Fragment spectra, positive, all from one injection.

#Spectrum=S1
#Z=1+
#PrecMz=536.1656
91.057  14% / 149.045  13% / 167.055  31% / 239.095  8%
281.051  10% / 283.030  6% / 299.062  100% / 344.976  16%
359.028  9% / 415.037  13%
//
Reads as siloxane background ion. Estimated probability 0.95. Eluted at 724 s.

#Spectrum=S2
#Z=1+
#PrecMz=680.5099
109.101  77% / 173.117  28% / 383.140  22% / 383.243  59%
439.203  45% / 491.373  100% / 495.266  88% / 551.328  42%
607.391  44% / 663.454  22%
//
Best ion formula, uncertain: C39H70NO8+. Eluted at 723 s.
Fragment ions: 491.373: C30H51O5+; 383.243: C21H35O6+; 173.117: C9H17O3+; 109.101: C8H13+

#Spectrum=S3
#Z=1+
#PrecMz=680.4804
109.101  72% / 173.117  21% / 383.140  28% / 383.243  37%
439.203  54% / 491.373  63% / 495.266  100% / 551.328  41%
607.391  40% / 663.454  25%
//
[M+NH4]+ of C42H63O4P; probably Tris(2,4-di-tert-butylphenyl)phosphate, CC(C)(C)c1ccc(OP(=O)(Oc2ccc(C(C)(C)C)cc2C(C)(C)C)Oc2ccc(C(C)(C)C)cc2C(C)(C)C)c(C(C)(C)C)c1 or a near isomer. Estimated probability 0.76. Eluted at 722 s.
Fragment ions: 663.454: C42H64O4P+; 607.391: C38H56O4P+; 551.328: C34H48O4P+; 495.266: C30H40O4P+; 439.203: C26H32O4P+; 383.140: C22H24O4P+; 109.101: C8H13+
Possible structures for C42H63O4P [M+NH4]+ (probability): Tris(2,4-di-tert-butylphenyl)phosphate, CC(C)(C)c1ccc(OP(=O)(Oc2ccc(C(C)(C)C)cc2C(C)(C)C)Oc2ccc(C(C)(C)C)cc2C(C)(C)C)c(C(C)(C)C)c1, p=0.19; tris(3,5-ditert-butylphenyl) phosphate, CC(C)(C)c1cc(OP(=O)(Oc2cc(C(C)(C)C)cc(C(C)(C)C)c2)Oc2cc(C(C)(C)C)cc(C(C)(C)C)c2)cc(C(C)(C)C)c1, p=0.05; something else, p=0.76

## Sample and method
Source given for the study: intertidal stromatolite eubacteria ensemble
Mass spectrometer: Q Exactive
Study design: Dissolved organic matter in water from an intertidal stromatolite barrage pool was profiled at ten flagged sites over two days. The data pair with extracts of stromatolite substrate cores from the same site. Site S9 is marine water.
Material: pool water (dissolved organic matter)
Method: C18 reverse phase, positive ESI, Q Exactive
Extract: methanol (100%)
Site: S4
Setting: stromatolite barrage pool
Data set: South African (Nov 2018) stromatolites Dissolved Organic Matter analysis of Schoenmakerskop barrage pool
